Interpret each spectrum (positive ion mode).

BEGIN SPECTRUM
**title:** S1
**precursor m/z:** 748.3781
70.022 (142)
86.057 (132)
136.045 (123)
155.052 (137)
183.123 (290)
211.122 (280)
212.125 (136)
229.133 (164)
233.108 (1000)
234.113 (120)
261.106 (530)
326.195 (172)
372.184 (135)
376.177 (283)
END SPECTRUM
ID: Unassigned. It comes off at 210 s.

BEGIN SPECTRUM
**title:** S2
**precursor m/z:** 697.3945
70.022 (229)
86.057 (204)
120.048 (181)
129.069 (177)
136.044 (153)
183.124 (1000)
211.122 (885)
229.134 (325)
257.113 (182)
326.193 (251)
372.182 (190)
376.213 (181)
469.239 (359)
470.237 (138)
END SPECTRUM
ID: Not annotated. It comes off at 223 s.

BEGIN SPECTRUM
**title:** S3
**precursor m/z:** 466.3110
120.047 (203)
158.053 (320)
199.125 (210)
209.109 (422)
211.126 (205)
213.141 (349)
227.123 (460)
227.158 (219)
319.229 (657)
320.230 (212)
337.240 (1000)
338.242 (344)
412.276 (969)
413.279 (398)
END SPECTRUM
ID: Not annotated. It comes off at 229 s.

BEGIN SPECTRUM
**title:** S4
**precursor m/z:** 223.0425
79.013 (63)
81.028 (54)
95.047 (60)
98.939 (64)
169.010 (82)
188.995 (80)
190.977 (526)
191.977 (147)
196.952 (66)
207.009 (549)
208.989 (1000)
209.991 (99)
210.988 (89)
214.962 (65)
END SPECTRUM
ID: Reads as inorganic or metal-containing ion. A better scan would help confirm this. It comes off at 241 s.

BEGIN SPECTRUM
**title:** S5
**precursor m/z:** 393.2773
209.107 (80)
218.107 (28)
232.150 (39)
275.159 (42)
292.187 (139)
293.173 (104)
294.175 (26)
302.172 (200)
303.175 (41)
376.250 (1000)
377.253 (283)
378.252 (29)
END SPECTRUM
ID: Neutral losses: NH3 to 376.250. Formula candidates: C19H41N2O4S+ (48% of fragment height). It comes off at 264 s.

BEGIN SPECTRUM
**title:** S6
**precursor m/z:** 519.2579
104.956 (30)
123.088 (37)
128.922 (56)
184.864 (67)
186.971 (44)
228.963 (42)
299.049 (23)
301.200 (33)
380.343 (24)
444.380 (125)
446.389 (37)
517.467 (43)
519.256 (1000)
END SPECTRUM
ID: Tentative composition C27H34F3N4O3+. A better scan would help confirm this. It comes off at 368 s.

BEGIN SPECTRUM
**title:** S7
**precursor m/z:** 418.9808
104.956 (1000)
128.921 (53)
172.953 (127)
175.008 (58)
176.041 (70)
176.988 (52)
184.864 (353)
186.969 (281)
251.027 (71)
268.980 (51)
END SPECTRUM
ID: Reads as inorganic or metal-containing ion. It comes off at 388 s.

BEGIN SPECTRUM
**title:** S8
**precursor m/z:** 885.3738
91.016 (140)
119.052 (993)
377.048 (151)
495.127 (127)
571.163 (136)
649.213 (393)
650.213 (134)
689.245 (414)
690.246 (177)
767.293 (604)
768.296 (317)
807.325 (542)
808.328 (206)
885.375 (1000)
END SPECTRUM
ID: Tentative composition C42H61O20+. This ion alone may not settle the call. It comes off at 396 s.

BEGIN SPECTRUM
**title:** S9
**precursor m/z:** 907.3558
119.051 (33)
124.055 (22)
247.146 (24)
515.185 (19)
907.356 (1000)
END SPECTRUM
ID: Tentative composition C42H60NaO20+. A better scan would help confirm this. It comes off at 399 s.

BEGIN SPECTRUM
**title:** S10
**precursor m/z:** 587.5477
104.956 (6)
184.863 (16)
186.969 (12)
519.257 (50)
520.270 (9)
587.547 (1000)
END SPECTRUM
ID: Reads as inorganic or metal-containing ion. A better scan would help confirm this. It comes off at 430 s.

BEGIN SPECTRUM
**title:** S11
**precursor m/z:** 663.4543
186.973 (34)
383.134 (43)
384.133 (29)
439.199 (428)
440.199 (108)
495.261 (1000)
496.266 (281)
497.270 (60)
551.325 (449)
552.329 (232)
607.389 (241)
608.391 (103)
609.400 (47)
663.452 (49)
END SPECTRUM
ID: Tentative composition C42H64O4P+. This spectrum alone may not be enough to confirm it. It comes off at 504 s.

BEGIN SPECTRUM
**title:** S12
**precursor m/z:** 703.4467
104.954 (59)
186.968 (60)
439.198 (186)
495.262 (950) C28H41NaO4P+
496.265 (65)
551.327 (1000)
552.342 (77)
607.390 (811)
608.394 (68)
619.526 (67)
663.451 (399)
701.414 (54)
END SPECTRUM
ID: Tentative composition C42H65NaO5P+. It comes off at 508 s.

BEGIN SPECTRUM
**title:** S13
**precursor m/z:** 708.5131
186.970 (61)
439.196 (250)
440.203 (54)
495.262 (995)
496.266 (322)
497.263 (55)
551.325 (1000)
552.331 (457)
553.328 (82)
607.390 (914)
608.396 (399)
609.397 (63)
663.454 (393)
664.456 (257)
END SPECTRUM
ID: Neutral losses: C2H7N to 663.454. Formula candidates: C37H76NO7P2+ (73% of fragment height). It comes off at 509 s.

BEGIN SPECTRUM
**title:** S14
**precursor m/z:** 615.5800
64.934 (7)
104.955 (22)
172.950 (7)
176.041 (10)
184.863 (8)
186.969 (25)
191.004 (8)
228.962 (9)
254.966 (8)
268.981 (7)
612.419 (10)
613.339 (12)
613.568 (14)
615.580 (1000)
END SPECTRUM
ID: Reads as inorganic or metal-containing ion. It comes off at 542 s.

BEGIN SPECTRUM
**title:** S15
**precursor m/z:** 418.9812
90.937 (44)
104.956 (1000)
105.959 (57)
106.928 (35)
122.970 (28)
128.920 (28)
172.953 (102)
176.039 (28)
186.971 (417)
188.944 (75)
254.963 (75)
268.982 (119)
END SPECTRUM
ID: Reads as inorganic or metal-containing ion. It comes off at 568 s.

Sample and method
Species: Paenibacillus
MS platform: impact HD
Study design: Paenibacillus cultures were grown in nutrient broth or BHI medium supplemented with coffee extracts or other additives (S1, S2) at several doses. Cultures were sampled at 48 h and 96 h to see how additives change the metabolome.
Run details: medium: Nutrient Broth; material: bacterial culture extract; time: 96 h
Data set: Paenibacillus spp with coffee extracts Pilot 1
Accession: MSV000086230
